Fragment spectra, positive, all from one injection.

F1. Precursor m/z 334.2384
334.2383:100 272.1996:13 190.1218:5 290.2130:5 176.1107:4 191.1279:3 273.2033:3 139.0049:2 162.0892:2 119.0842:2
The ion is C20H32NO3+. A better scan would help confirm this. It comes off at 257 s.

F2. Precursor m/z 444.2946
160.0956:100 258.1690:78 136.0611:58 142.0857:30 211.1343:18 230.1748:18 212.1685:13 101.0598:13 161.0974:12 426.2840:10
Precursor loses H2O to 426.2840. Fragments with one fitting formula: 142.0857 C7H12NO2+, 136.0611 C5H6N5+, 101.0598 C5H9O2+. Often a marker: 136.0611 (protonated adenine); isomers are possible. No confident formula. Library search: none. It comes off at 247 s.

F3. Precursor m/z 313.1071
267.1011:100[C17H15O3+ (loss of CH2O2)] 249.0909:70[C17H13O2+ (loss of CH2O2 + H2O)] 225.0910:54[C15H13O2+ (loss of C3H4O3)] 221.0956:40[C16H13O+ (loss of C2H4O4)] 295.0964:24[C18H15O4+ (loss of H2O)] 277.0865:21 207.0802:21[C15H11O+ (loss of C3H6O4)] 268.1049:20 173.0602:15[C11H9O2+ (loss of C7H8O3)] 210.0681:12[C14H10O2+•]
C18H17O5+; most likely C18H16O5 as [M+H]+. No structure assigned. (p = 0.90). It comes off at 224 s.

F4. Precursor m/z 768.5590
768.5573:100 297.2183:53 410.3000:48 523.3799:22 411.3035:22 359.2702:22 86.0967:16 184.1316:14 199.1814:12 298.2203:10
Fragments with one fitting formula: 86.0967 C5H12N+. Often a marker: 86.0967 (leucine or isoleucine immonium); isomers are possible. No confident formula. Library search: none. It comes off at 290 s.

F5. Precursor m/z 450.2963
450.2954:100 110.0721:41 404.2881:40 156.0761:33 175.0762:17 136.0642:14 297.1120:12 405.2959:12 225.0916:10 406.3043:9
The ion is C24H40N3O5+. It comes off at 253 s.

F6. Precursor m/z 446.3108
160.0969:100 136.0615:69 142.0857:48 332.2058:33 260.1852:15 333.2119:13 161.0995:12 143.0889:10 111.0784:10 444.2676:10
Fragments with one fitting formula: 160.0969 C7H14NO3+, 142.0857 C7H12NO2+, 136.0615 C5H6N5+. Often a marker: 136.0615 (protonated adenine); isomers are possible. No confident formula. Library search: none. It comes off at 258 s.

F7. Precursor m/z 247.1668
124.0872:100[C6H10N3+ (loss of C6H9N3)] 148.0872:24[C8H10N3+ (loss of C4H9N3)] 107.0592:11 165.1141:9[C8H13N4+ (loss of C4H6N2)] 125.0897:5 83.0598:5[C4H7N2+ (loss of C8H12N4)]
Ion formula probably C12H19N6+. (p = 0.74). It comes off at 523 s.

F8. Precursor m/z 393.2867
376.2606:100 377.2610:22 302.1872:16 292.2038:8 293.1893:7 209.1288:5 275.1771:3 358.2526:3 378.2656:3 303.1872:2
The ion is C21H37N4O3+. It comes off at 327 s.

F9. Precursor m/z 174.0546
128.0494:100[C9H6N+ (loss of CH2O2)] 146.0595:42[C9H8NO+ (loss of CO)] 129.0510:16 147.0617:5 138.9492:3
Tentatively 2-quinolinecarboxylic acid, O=C(O)c1ccc2ccccc2n1 (C10H7NO2, [M+H]+). (p = 0.64). It comes off at 86 s.
Chance of each structure for C10H7NO2 [M+H]+: 2-quinolinecarboxylic acid, O=C(O)c1ccc2ccccc2n1 0.64; other 0.36

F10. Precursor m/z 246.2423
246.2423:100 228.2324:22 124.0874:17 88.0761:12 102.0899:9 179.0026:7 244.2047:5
The ion is C14H32NO2+. It comes off at 273 s.

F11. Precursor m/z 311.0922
247.0745:100[C17H11O2+ (loss of CH2O2 + H2O)] 248.0777:17 211.0750:17[C14H11O2+ (loss of C4H4O3)] 265.0855:14[C17H13O3+ (loss of CH2O2)] 219.0779:14 253.0853:12[C16H13O3+ (loss of C2H2O2)] 107.0490:12[C7H7O+] 221.0943:12 249.0892:11 277.0853:11
C18H15O5+; most likely C18H14O5 as [M+H]+. No structure assigned. (p = 0.86). It comes off at 210 s.

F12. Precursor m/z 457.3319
187.1479:100[C14H19+] 233.1527:78[C15H21O2+] 173.1323:57[C13H17+] 189.1631:44[C14H21+] 201.1641:42[C15H21+] 393.3165:42 161.1317:37[C12H17+] 147.1157:34[C11H15+] 175.1479:32[C13H19+] 205.1575:32[C14H21O+]
C29H45O4+; most likely C29H44O4 as [M+H]+. No structure assigned. (p = 0.85). It comes off at 381 s.
Chance of each structure for C29H44O4 [M+H]+: 30-Norhederagenin, C=C1CCC2(C(=O)O)CCC3(C)C(=CCC4C5(C)CCC(O)C(C)(CO)C5CCC43C)C2C1 0.19; CC1CCCC2(C(=O)O)CCC3(C)C(=CCC4C5(C)CC(O)C(=O)C(C)(C)C5CCC43C)C12 0.04; other 0.77

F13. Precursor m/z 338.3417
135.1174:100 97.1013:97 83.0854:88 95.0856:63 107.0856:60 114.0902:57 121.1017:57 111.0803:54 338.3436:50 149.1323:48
Fragments with one fitting formula: 111.0803 C7H11O+, 107.0856 C8H11+, 97.1013 C7H13+, 95.0856 C7H11+, 83.0854 C6H11+. No confident formula. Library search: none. It comes off at 572 s.

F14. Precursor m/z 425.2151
237.1097:100 195.0985:59[C9H16NaO3+] 295.1504:51[C14H24NaO5+ (loss of C6H10O3)] 123.0410:46 179.0678:35[C8H12NaO3+] 193.0830:33[C9H14NaO3+] 235.1320:32[C14H19O3+ (loss of C6H15NaO5)] 179.1036:27[C9H16NaO2+] 425.2117:25[C20H34NaO8+ precursor] 223.0944:25[C10H16NaO4+]
C20H34NaO8+; most likely C20H34O8 as [M+Na]+. No structure assigned. (p = 0.90). It comes off at 594 s.

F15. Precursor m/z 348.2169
348.2160:100[C20H30NO4+ precursor] 230.1535:76[C15H20NO+ (loss of C5H10O3)] 248.1652:25 231.1589:17 118.0653:11[C8H8N+] 147.1148:9 101.0600:8[C5H9O2+] 95.0870:7 107.0504:6 202.1597:6
The ion is C20H30NO4+. A better scan would help confirm this. (p = 0.96). It comes off at 230 s.

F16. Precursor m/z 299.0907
257.0800:100[C15H13O4+ (loss of C2H2O)] 253.0869:74 225.0912:57[C15H13O2+ (loss of C2H2O3)] 211.0736:37 183.0804:27[C13H11O+ (loss of C4H4O4)] 207.0801:21[C15H11O+ (loss of C2H4O4)] 299.0911:17[C17H15O5+ precursor] 210.0689:17 258.0829:12 254.0894:10
The ion is C17H15O5+. A better scan would help confirm this. (p = 0.94). It comes off at 212 s.
Chance of each structure for C17H14O5 [M+H]+: Eutypoid D, O=C1OCC(Cc2ccc(O)cc2)=C1c1cc(O)cc(O)c1 0.15; O=C1C=C(c2ccc(O)cc2O)C(Cc2ccc(O)cc2)O1 0.06; O=C1OC(Cc2ccc(O)cc2)C(c2ccc(O)cc2)=C1O 0.04; O=C1OCC(Cc2cc(O)cc(O)c2)=C1c1ccc(O)cc1 0.04; Ornatipolide, O=C1Cc2ccc(cc2)Oc2cc(ccc2O)CCOC1=O 0.03; other 0.68

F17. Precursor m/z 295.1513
237.1087:100 179.0681:92[C8H12NaO3+ (loss of C6H12O2)] 235.0925:26 123.0406:25 195.0982:17[C9H16NaO3+ (loss of C5H8O2)] 295.1510:13[C14H24NaO5+ precursor] 235.1314:13 293.1378:10 181.0770:9 124.0474:9
Ion formula probably C14H24NaO5+. (p = 0.80). It comes off at 573 s.
Chance of each structure for C14H24O5 [M+Na]+: 1,2-bis[(4S)-2,2-dimethyl-1,3-dioxolan-4-yl]but-3-en-2-ol, C=CC(O)(CC1COC(C)(C)O1)C1COC(C)(C)O1 0.16; other 0.84

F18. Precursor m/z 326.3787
326.3777:100[C22H48N+ precursor] 186.2216:22[C12H28N+ (loss of C10H20)] 187.2254:3 184.2027:2 123.0405:2 237.1146:2 205.0840:1 223.0937:1 109.0647:1
[M]+ of C22H48N; a weak lead is Didecyl-dimethylammonium, CCCCCCCCCC[N+](C)(C)CCCCCCCCCC or something close to it. Likely class: Organonitrogen compounds. A better scan would help confirm this. (p = 0.61). It comes off at 441 s.
Chance of each structure for C22H48N [M]+: Didecyl-dimethylammonium, CCCCCCCCCC[N+](C)(C)CCCCCCCCCC 0.61; other 0.39

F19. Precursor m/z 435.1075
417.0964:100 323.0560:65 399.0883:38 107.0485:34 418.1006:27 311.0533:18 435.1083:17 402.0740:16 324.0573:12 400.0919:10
C24H19O8+; most likely C24H18O8 as [M+H]+. No structure assigned. It comes off at 244 s.

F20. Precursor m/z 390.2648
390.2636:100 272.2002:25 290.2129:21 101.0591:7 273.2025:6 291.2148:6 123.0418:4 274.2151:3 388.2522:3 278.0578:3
Ion formula probably C23H36NO4+. A better scan would help confirm this. It comes off at 268 s.

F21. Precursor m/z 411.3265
411.3257:100[C28H43O2+ precursor] 203.1424:20[C14H19O+] 217.1591:16[C15H21O+ (loss of C13H22O)] 368.2740:6 175.1123:5[C12H15O+] 147.1153:3 175.1477:3[C13H19+] 135.1159:3[C10H15+] 173.1324:3[C13H17+] 123.1158:3[C9H15+]
Ion formula probably C28H43O2+. A better scan would help confirm this. (p = 0.77). It comes off at 438 s.

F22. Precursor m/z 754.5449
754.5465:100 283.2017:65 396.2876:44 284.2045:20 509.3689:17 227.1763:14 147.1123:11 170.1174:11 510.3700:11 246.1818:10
Fragments with one fitting formula: 170.1174 C9H16NO2+, 147.1123 C6H15N2O2+. No confident formula. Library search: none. It comes off at 275 s.

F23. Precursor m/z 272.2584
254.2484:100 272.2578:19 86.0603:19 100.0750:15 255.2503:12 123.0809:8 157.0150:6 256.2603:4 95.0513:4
C16H34NO2+; most likely C16H33NO2 as [M+H]+. No structure assigned. It comes off at 318 s.

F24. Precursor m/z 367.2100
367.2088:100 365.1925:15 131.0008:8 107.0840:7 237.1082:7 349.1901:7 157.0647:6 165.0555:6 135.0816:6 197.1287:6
Ion formula probably C18H32NaO6+. A better scan would help confirm this. It comes off at 256 s.

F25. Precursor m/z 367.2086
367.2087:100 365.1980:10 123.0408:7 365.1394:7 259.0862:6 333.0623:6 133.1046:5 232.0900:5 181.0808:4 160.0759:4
Ion formula probably C18H32NaO6+. A better scan would help confirm this. It comes off at 239 s.

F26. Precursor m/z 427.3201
427.3210:100[C28H43O3+ precursor] 217.1585:22[C15H21O+] 147.1165:8[C11H15+] 203.1426:7[C14H19O+] 95.0869:7 145.1031:7 201.1638:5[C15H21+] 123.0407:5 175.1110:5[C12H15O+] 201.1284:5
Ion formula probably C28H43O3+. (p = 0.83). It comes off at 382 s.

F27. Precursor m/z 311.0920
247.0748:100[C17H11O2+ (loss of CH2O2 + H2O)] 265.0849:25[C17H13O3+ (loss of CH2O2)] 248.0804:22 219.0796:15[C16H11O+ (loss of C2H4O4)] 237.0905:11[C16H13O2+ (loss of C2H2O3)] 293.0768:9 107.0495:9[C7H7O+] 123.0442:7 121.0283:6[C7H5O2+ (loss of C11H10O3)] 201.0567:6
C18H15O5+; most likely C18H14O5 as [M+H]+. No structure assigned. (p = 0.86). It comes off at 208 s.

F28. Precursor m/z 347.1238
311.1026:100[C17H15N2O4+ (loss of 2 H2O)] 329.1129:97[C17H17N2O5+ (loss of H2O)] 283.1082:55 255.0756:32[C14H11N2O3+ (loss of C3H8O3)] 227.0824:27 293.0919:25[C17H13N2O3+ (loss of 3 H2O)] 269.0905:24 312.1049:19 255.1131:19[C15H15N2O2+ (loss of C2H4O4)] 347.1239:13[C17H19N2O6+ precursor]
C17H19N2O6+; most likely C17H18N2O6 as [M+H]+. No structure assigned. (p = 0.85). It comes off at 209 s.
Chance of each structure for C17H18N2O6 [M+H]+: O=Cc1cc(CCC(=O)O)c(Cc2[nH]c(C=O)cc2CCC(=O)O)[nH]1 0.20; other 0.80

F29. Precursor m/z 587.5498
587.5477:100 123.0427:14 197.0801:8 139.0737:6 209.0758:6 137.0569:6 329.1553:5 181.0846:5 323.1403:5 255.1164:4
Ion formula probably C36H72N2NaO2+. Another ion of the same compound would help confirm this. It comes off at 539 s.

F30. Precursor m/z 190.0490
162.0549:100[C9H8NO2+ (loss of CO)] 116.0492:25[C8H6N+ (loss of C2H2O3)] 144.0442:19[C9H6NO+ (loss of CH2O2)] 163.0560:9 89.0397:8 190.0486:4[C10H8NO3+ precursor] 117.0357:3
[M+H]+ of C10H7NO3; a weak lead is Kynurenic acid, O=C(O)c1cc(=O)c2ccccc2[nH]1 or something close to it. Likely class: Quinolines and derivatives. (p = 0.54). It comes off at 96 s.
Chance of each structure for C10H7NO3 [M+H]+: Kynurenic acid, O=C(O)c1cc(=O)c2ccccc2[nH]1 0.46; 8-hydroxy-2-quinolinecarboxylic acid, O=C(O)c1ccc2cccc(O)c2n1 0.05; other 0.49

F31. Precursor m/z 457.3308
187.1483:100[C14H19+] 233.1534:67[C15H21O2+] 173.1332:50 393.3173:45 145.1010:32[C11H13+] 161.1331:31[C12H17+] 189.1647:30 159.1172:28[C12H15+] 175.1475:27[C13H19+] 119.0850:26[C9H11+]
C29H45O4+; most likely C29H44O4 as [M+H]+. No structure assigned. (p = 0.85). It comes off at 379 s.
Chance of each structure for C29H44O4 [M+H]+: 30-Norhederagenin, C=C1CCC2(C(=O)O)CCC3(C)C(=CCC4C5(C)CCC(O)C(C)(CO)C5CCC43C)C2C1 0.19; CC1CCCC2(C(=O)O)CCC3(C)C(=CCC4C5(C)CC(O)C(=O)C(C)(C)C5CCC43C)C12 0.04; other 0.77

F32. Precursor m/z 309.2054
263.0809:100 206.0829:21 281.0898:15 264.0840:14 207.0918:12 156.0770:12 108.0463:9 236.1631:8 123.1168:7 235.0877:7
Ion formula probably C18H29O4+. A better scan would help confirm this. Much of the strong signal is not assigned to this ion. It comes off at 246 s.

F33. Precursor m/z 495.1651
423.1224:100[C27H19O5+ (loss of H8O4)] 413.1370:36[C26H21O5+ (loss of CH6O4)] 424.1255:32 395.1283:23[C26H19O4+ (loss of CH8O5)] 441.1321:14[C27H21O6+ (loss of 3 H2O)] 459.1431:11[C27H23O7+ (loss of 2 H2O)] 381.1134:8 414.1395:8 251.0700:8[C16H11O3+] 371.1289:8
Ion formula probably C27H27O9+. (p = 0.52). It comes off at 233 s.

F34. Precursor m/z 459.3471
177.1645:100 187.1486:84[C14H19+] 201.1655:73 233.1554:52 161.1323:49[C12H17+] 247.1700:46 121.1020:46[C9H13+] 147.1161:40[C11H15+] 189.1639:40[C14H21+] 159.1160:36[C12H15+]
C29H47O4+; most likely C29H46O4 as [M+H]+. No structure assigned. Likely class: Prenol lipids. (p = 0.97). It comes off at 392 s.

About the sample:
Species: Ceratotherium simum simum
Mass spectrometer: maXis
Study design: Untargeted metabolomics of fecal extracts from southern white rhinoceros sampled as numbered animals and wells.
Extract: methanol
Method: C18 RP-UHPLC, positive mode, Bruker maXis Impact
Material: feces
Title: SD Zoo - TheWilds - Maxis
